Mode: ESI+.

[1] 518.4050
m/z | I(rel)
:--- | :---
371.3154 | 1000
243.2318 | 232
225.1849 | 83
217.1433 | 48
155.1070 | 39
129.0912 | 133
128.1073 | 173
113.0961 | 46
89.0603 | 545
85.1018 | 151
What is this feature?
C28H56NO7+; most likely C28H52O7 as [M+NH4]+. No structure assigned. Retention 12.4 min.
Annotated peaks: 243.2318 = C15H31O2+; 225.1849 = C14H25O2+; 217.1433 = C11H21O4+; 129.0912 = C7H13O2+; 113.0961 = C7H13O+; 85.1018 = C6H13+

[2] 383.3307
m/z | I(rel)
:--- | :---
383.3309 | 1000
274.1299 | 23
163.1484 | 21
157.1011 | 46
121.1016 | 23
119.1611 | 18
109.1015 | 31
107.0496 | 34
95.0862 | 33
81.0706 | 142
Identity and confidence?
C27H43O+; most likely C27H42O as [M+H]+. No structure assigned. Class: Steroids and steroid derivatives. Retention 11.7 min.
Annotated peaks: 383.3309 = C27H43O+ (precursor); 163.1484 = C12H19+; 157.1011 = C12H13+; 121.1016 = C9H13+; 109.1015 = C8H13+; 107.0496 = C7H7O+; 95.0862 = C7H11+; 81.0706 = C6H9+
Possible structures for C27H42O [M+H]+ (probability): 3,5-cholestadien-7-one, CC(C)CCCC(C)C1CCC2C3C(=O)C=C4C=CCCC4(C)C3CCC12C (0.16); CC(C)CCCC(C)C1CCC2C3=CC(=O)C45CC4CCC5(C)C3CCC21C (0.08); CC(C)CCCC(C)C1CCC2C3=CC=C4CC(=O)CCC4(C)C3CCC21C (0.07); CC(C)CCCC(C)C1CCC2C3=CC(=O)C4CC=CCC4(C)C3CCC21C (0.05); CC(C)CCCC(C)C1CCC2C3C(C=O)=C4C=CCCC4(C)C3CCC12C (0.04); something else (0.60)

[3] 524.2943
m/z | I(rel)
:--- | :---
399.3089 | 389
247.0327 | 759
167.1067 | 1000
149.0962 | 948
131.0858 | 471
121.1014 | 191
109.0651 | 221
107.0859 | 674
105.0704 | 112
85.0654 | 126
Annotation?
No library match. No formula scored well. Fragments with one fitting formula: 149.0962 C10H13O+, 131.0858 C10H11+, 121.1014 C9H13+, 109.0651 C7H9O+, 107.0859 C8H11+, 105.0704 C8H9+, 85.0654 C5H9O+. Retention 11.7 min.

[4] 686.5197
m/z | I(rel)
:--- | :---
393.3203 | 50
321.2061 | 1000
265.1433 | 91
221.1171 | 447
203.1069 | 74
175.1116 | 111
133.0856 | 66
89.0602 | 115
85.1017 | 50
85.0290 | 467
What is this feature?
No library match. No formula scored well. Fragments with one fitting formula: 89.0602 C4H9O2+, 85.0290 C4H5O2+. Retention 11.8 min.

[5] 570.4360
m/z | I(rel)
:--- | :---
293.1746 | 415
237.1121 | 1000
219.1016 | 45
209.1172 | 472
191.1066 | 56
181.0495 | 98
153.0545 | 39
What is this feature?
Ion formula probably C32H60NO7+. Another ion of the same compound would help confirm this. Retention 11.8 min.
Annotated peaks: 237.1121 = C13H17O4+; 219.1016 = C13H15O3+; 209.1172 = C12H17O3+; 191.1066 = C12H15O2+; 181.0495 = C9H9O4+

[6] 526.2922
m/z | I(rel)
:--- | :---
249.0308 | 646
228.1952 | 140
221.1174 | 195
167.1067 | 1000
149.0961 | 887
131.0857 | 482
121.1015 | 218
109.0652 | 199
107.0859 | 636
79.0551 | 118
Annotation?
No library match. No formula scored well. Fragments with one fitting formula: 149.0961 C10H13O+, 131.0857 C10H11+, 121.1015 C9H13+, 109.0652 C7H9O+, 107.0859 C8H11+. Retention 11.7 min.

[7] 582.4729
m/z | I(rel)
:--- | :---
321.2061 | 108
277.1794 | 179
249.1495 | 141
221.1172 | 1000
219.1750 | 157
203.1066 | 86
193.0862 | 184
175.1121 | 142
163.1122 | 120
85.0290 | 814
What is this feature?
C34H64NO6+; most likely C34H60O6 as [M+NH4]+. No structure assigned. This scan alone may not settle the call. Retention 12.0 min.
Annotated peaks: 249.1495 = C15H21O3+; 221.1172 = C13H17O3+; 219.1750 = C15H23O+; 203.1066 = C13H15O2+; 193.0862 = C11H13O3+; 175.1121 = C12H15O+; 163.1122 = C11H15O+; 85.0290 = C4H5O2+
Possible structures for C34H60O6 [M+NH4]+ (probability): CCCCCCCCCCCOCCOCCOCCOC(=O)CCc1cc(C(C)(C)C)c(O)c(C(C)(C)C)c1 (in silico) (0.12); something else (0.88)

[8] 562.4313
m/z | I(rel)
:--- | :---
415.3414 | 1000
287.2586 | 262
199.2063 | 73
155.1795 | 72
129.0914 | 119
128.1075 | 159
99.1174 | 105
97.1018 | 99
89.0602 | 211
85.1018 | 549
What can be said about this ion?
C30H60NO8+; most likely C30H56O8 as [M+NH4]+. No structure assigned. Retention 12.4 min.
Annotated peaks: 287.2586 = C17H35O3+; 199.2063 = C13H27O+; 155.1795 = C11H23+; 129.0914 = C7H13O2+; 99.1174 = C7H15+; 97.1018 = C7H13+; 85.1018 = C6H13+

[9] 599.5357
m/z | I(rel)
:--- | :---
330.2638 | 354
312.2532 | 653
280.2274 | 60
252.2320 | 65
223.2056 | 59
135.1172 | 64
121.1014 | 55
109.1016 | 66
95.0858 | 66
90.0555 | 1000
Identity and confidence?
Tentatively 2-(8-octadecanoyloxypentadecanoylamino)acetic acid, CCCCCCCCCCCCCCCCCC(=O)OC(CCCCCCC)CCCCCCC(=O)NCC(=O)O or a related isomer (C35H67NO5, [M+NH4]+). Retention 12.6 min.

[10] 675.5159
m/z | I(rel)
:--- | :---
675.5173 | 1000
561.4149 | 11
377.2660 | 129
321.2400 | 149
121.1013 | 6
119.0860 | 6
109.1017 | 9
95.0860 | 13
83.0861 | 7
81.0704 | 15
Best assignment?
Composition C39H72NaO7+; not identified further. Retention 11.9 min.

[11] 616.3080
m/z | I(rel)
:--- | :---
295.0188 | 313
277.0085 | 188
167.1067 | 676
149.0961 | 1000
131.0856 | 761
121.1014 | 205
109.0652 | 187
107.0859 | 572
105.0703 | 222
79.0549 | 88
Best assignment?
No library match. No formula scored well. Fragments with one fitting formula: 149.0961 C10H13O+, 131.0856 C10H11+, 121.1014 C9H13+, 109.0652 C7H9O+, 107.0859 C8H11+, 105.0703 C8H9+, 79.0549 C6H7+. Retention 11.8 min.

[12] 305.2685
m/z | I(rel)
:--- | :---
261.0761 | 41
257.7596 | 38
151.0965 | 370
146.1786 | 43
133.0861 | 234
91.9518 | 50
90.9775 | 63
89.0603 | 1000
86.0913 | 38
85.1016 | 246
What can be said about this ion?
Tentatively 2-[2-(2-undecoxyethoxy)ethoxy]ethanol, CCCCCCCCCCCOCCOCCOCCO or a related isomer (C17H36O4, [M+H]+). Retention 12.1 min.
Annotated peaks: 151.0965 = C6H15O4+; 85.1016 = C6H13+
Possible structures for C17H36O4 [M+H]+ (probability): 2-[2-(2-undecoxyethoxy)ethoxy]ethanol, CCCCCCCCCCCOCCOCCOCCO (0.41); 2-[2-[2-(8-methyldecoxy)ethoxy]ethoxy]ethanol, CCC(C)CCCCCCCOCCOCCOCCO (0.04); 2-[2-[2-(2-methyldecoxy)ethoxy]ethoxy]ethanol, CCCCCCCCC(C)COCCOCCOCCO (0.03); something else (0.52)

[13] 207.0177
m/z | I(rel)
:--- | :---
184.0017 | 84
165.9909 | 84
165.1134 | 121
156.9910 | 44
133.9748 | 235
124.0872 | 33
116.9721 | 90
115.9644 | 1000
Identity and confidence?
Reads as inorganic or metal-containing ion. This scan alone may not settle the call. Retention 13.1 min.

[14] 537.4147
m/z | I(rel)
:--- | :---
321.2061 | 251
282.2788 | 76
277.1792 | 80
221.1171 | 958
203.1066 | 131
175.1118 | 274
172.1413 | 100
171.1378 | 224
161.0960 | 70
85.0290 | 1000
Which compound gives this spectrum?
Ion formula probably C32H57O6+. Another ion of the same compound would help confirm this. Retention 12.0 min.
Annotated peaks: 321.2061 = C19H29O4+; 221.1171 = C13H17O3+; 203.1066 = C13H15O2+; 175.1118 = C12H15O+; 171.1378 = C10H19O2+; 161.0960 = C11H13O+; 85.0290 = C4H5O2+

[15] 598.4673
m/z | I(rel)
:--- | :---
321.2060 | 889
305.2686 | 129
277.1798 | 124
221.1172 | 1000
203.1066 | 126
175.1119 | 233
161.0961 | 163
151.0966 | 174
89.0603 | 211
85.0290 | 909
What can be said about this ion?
C34H64NO7+; most likely C34H60O7 as [M+NH4]+. No structure assigned. Retention 11.8 min.
Annotated peaks: 277.1798 = C17H25O3+; 221.1172 = C13H17O3+; 203.1066 = C13H15O2+; 175.1119 = C12H15O+; 161.0961 = C11H13O+; 151.0966 = C6H15O4+; 85.0290 = C4H5O2+

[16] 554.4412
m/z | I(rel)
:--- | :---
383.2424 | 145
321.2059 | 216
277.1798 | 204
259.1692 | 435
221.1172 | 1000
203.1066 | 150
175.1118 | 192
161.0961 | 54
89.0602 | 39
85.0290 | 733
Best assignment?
C32H60NO6+; most likely C32H56O6 as [M+NH4]+. No structure assigned. Retention 11.8 min.
Annotated peaks: 277.1798 = C17H25O3+; 259.1692 = C17H23O2+; 221.1172 = C13H17O3+; 203.1066 = C13H15O2+; 175.1118 = C12H15O+; 161.0961 = C11H13O+; 85.0290 = C4H5O2+

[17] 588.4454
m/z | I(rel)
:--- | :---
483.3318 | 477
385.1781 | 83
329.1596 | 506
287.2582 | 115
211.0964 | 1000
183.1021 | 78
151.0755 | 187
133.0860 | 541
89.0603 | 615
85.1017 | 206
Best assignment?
Ion formula probably C32H62NO8+. This spectrum alone may not be enough to confirm it. Retention 12.1 min.
Annotated peaks: 287.2582 = C17H35O3+; 211.0964 = C11H15O4+; 183.1021 = C10H15O3+; 151.0755 = C9H11O2+; 85.1017 = C6H13+

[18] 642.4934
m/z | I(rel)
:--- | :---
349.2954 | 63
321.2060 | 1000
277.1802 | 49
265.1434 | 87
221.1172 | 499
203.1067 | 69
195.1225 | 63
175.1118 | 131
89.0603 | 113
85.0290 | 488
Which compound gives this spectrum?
C36H68NO8+; most likely C36H64O8 as [M+NH4]+. No structure assigned. Retention 11.8 min.
Annotated peaks: 349.2954 = C19H41O5+; 277.1802 = C17H25O3+; 265.1434 = C15H21O4+; 221.1172 = C13H17O3+; 203.1067 = C13H15O2+; 195.1225 = C8H19O5+; 175.1118 = C12H15O+; 85.0290 = C4H5O2+

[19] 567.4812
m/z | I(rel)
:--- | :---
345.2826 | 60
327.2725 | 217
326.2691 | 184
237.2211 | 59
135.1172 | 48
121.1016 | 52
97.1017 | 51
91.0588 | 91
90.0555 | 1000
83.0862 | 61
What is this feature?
C34H64NO5+; most likely C34H63NO5 as [M+H]+. No structure assigned. What was isolated is the M+1 isotope of that ion. Retention 12.6 min.

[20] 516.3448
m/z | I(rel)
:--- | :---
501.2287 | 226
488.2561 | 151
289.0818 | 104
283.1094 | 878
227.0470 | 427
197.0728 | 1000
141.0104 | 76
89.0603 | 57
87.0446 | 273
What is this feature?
Ion formula probably C28H51ClNO5+. Retention 11.8 min.
Annotated peaks: 227.0470 = C11H12ClO3+; 197.0728 = C11H14ClO+; 141.0104 = C7H6ClO+; 87.0446 = C4H7O2+
Possible structures for C28H47ClO5 [M+NH4]+ (probability): CCCCCCCCCCCOCCOCCOC(=O)CCc1cc(Cl)c(O)c(C(C)(C)C)c1 (in silico) (0.12); something else (0.88)

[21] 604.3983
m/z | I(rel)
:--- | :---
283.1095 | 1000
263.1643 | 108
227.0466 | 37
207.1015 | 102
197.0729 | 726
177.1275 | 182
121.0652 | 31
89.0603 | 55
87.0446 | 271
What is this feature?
Ion formula probably C36H55NNaO5+. Another ion of the same compound would help confirm this. Retention 11.7 min.
Annotated peaks: 263.1643 = C16H23O3+; 207.1015 = C12H15O3+; 177.1275 = C12H17O+; 87.0446 = C4H7O2+

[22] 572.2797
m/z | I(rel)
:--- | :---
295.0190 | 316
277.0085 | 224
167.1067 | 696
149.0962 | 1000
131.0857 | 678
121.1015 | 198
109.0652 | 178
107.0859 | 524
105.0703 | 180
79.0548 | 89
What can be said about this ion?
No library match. No formula scored well. Fragments with one fitting formula: 149.0962 C10H13O+, 131.0857 C10H11+, 121.1015 C9H13+, 109.0652 C7H9O+, 107.0859 C8H11+, 105.0703 C8H9+, 79.0548 C6H7+. Retention 11.9 min.

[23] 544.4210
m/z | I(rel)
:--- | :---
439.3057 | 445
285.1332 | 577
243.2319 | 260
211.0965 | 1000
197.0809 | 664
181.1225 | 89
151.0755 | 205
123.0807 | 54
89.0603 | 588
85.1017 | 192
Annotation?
Ion formula probably C30H58NO7+. Retention 12.2 min.
Annotated peaks: 285.1332 = C14H21O6+; 243.2319 = C15H31O2+; 211.0965 = C11H15O4+; 197.0809 = C10H13O4+; 181.1225 = C11H17O2+; 151.0755 = C9H11O2+; 123.0807 = C8H11O+; 85.1017 = C6H13+

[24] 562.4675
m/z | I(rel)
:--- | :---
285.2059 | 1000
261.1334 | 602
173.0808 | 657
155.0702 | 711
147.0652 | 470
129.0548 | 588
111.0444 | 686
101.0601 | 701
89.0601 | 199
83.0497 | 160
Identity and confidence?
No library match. No formula scored well. Fragments with one fitting formula: 129.0548 C6H9O3+, 111.0444 C6H7O2+, 101.0601 C5H9O2+, 89.0601 C4H9O2+, 83.0497 C5H7O+. Retention 12.5 min.

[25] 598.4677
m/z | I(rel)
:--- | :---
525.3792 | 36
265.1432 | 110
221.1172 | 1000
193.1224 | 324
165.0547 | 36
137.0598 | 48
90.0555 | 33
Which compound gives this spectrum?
Ion formula probably C34H64NO7+. Retention 12.2 min.
Annotated peaks: 221.1172 = C13H17O3+; 193.1224 = C12H17O2+; 137.0598 = C8H9O2+

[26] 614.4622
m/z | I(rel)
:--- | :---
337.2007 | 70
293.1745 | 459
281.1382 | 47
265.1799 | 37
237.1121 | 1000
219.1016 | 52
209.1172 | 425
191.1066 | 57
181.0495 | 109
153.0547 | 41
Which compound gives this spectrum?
C34H64NO8+; most likely C34H60O8 as [M+NH4]+. No structure assigned. Retention 11.8 min.
Annotated peaks: 237.1121 = C13H17O4+; 219.1016 = C13H15O3+; 209.1172 = C12H17O3+; 191.1066 = C12H15O2+; 181.0495 = C9H9O4+; 153.0547 = C8H9O3+

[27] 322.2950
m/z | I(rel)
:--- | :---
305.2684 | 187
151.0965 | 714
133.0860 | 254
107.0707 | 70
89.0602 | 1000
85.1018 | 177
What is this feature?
Tentatively 2-[2-(2-undecoxyethoxy)ethoxy]ethanol, CCCCCCCCCCCOCCOCCOCCO or a related isomer (C17H36O4, [M+NH4]+). Class: Organooxygen compounds. Retention 12.1 min.
Annotated peaks: 151.0965 = C6H15O4+; 107.0707 = C4H11O3+; 85.1018 = C6H13+
Possible structures for C17H36O4 [M+NH4]+ (probability): 2-[2-(2-undecoxyethoxy)ethoxy]ethanol, CCCCCCCCCCCOCCOCCOCCO (0.69); 2-[2-[2-(9-methyldecoxy)ethoxy]ethoxy]ethanol, CC(C)CCCCCCCCOCCOCCOCCO (0.07); something else (0.24)

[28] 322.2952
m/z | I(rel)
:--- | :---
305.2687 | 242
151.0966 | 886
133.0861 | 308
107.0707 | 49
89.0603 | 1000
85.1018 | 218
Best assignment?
Tentatively 2-[2-(2-undecoxyethoxy)ethoxy]ethanol, CCCCCCCCCCCOCCOCCOCCO or a related isomer (C17H36O4, [M+NH4]+). Class: Organooxygen compounds. Retention 11.7 min.
Annotated peaks: 305.2687 = C17H37O4+; 151.0966 = C6H15O4+; 107.0707 = C4H11O3+; 85.1018 = C6H13+
Possible structures for C17H36O4 [M+NH4]+ (probability): 2-[2-(2-undecoxyethoxy)ethoxy]ethanol, CCCCCCCCCCCOCCOCCOCCO (0.69); 2-[2-[2-(9-methyldecoxy)ethoxy]ethoxy]ethanol, CC(C)CCCCCCCCOCCOCCOCCO (0.07); something else (0.24)

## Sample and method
Source given for the study: environmental samples
Mass spectrometer: Q Exactive
Preparation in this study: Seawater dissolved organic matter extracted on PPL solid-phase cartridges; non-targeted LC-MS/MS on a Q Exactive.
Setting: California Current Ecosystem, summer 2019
Extract: PPL solid-phase extraction
Material: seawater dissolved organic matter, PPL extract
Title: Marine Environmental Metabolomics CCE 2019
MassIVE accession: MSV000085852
